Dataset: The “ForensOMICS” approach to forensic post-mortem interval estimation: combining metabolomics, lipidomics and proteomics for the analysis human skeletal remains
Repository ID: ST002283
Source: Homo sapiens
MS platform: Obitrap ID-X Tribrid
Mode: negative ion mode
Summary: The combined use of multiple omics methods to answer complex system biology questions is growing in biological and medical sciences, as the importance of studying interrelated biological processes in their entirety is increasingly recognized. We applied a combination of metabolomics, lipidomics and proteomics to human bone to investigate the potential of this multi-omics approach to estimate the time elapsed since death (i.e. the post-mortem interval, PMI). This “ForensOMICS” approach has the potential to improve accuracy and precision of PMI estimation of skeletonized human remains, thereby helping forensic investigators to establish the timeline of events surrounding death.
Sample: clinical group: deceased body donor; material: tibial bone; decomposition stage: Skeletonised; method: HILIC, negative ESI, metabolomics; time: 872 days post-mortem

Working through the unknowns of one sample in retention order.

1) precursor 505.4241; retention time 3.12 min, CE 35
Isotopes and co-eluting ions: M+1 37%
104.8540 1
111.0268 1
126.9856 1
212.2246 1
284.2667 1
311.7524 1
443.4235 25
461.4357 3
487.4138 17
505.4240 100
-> Tentatively the lipid FA 32:3;O2 (C32H58O4, [M-H]-).
Assigned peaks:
m/z 505.4240 precursor
m/z 487.4138 C32H55O3- (loss of H2O)
m/z 443.4235 C31H55O- (loss of CH2O3)

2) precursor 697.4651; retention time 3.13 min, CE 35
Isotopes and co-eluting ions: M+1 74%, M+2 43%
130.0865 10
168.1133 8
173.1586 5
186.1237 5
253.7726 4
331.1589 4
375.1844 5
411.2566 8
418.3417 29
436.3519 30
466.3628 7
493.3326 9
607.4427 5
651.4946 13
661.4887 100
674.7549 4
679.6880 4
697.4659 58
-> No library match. No formula scored well. Precursor loses HCl to 661.4887.

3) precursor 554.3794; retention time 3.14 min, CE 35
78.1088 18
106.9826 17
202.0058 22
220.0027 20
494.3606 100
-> The ion is C27H57NO8P-. This scan alone may not settle the call.
